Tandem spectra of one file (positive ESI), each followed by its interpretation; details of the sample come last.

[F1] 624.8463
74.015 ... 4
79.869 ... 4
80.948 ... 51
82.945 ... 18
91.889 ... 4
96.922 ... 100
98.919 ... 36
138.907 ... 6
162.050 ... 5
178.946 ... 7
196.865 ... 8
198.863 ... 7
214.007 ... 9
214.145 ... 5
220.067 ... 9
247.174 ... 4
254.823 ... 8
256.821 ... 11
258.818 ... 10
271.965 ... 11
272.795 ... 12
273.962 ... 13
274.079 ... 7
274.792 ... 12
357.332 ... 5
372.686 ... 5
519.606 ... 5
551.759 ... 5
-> Reads as inorganic or metal-containing ion. (p = 0.80). tR 0.2 min.

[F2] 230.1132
70.065 ... 24 <C4H8N+ (C5H8N2O4 lost)>
71.049 ... 5 <C4H7O+ (C5H9N3O3 lost)>
72.081 ... 7 <C4H10N+ (C5H6N2O4 lost)>
84.081 ... 12 <C5H10N+ (C4H6N2O4 lost)>
87.055 ... 3 <C3H7N2O+ (C6H9NO3 lost)>
88.039 ... 6 <C3H6NO2+ (C6H10N2O2 lost)>
88.076 ... 41 <C4H10NO+ (C5H6N2O3 lost)>
100.076 ... 19 <C5H10NO+ (C4H6N2O3 lost)>
114.066 ... 8 <C4H8N3O+ (C5H8O3 lost)>
116.071 ... 34 <C5H10NO2+ (C4H6N2O2 lost)>
125.071 ... 3 <C6H9N2O+ (C3H7NO3 lost)>
130.086 ... 3 <C6H12NO2+ (C3H4N2O2 lost)>
132.077 ... 3 <C4H10N3O2+ (C5H6O2 lost)>
166.098 ... 3 <C8H12N3O+ (CH2O2 + H2O lost)>
168.102 ... 4
171.077 ... 14 <C7H11N2O3+ (C2H5NO lost)>
184.097 ... 5
184.108 ... 17 <C8H14N3O2+ (CH2O2 lost)>
185.092 ... 4 <C8H13N2O3+ (CH3NO lost)>
186.113 ... 9
195.077 ... 7 <C9H11N2O3+ (H2O + NH3 lost)>
196.061 ... 29
197.064 ... 4
212.103 ... 8 <C9H14N3O3+ (H2O lost)>
213.087 ... 11 <C9H13N2O4+ (NH3 lost)>
213.123 ... 4
214.108 ... 5
230.113 ... 100 <C9H16N3O4+ (precursor)>
-> Ion C9H16N3O4+, likely [M+H]+ of C9H15N3O4; structure open. (p = 0.87). tR 0.3 min.
Ranked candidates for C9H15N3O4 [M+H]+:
0.48 asparagylproline, NC(=O)CC(N)C(=O)N1CCCC1C(=O)O
0.52 something else

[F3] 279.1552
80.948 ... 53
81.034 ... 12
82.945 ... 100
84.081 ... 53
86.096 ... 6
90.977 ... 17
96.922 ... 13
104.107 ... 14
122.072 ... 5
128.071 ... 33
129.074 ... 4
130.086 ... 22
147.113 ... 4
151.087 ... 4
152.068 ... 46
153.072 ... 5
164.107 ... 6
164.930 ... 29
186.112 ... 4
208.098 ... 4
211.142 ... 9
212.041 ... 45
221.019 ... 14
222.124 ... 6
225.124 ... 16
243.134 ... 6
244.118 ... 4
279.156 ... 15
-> Ion formula probably C11H23N2O6+. The call may need more than this one scan. Some main peaks are unassigned, so the spectrum may be mixed. tR 0.2 min.

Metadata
Source: Mus musculus
Acquired on: Q Exactive
Run details: material: feces
Dataset: Mono-Colonized GF Reporter Mice
Repository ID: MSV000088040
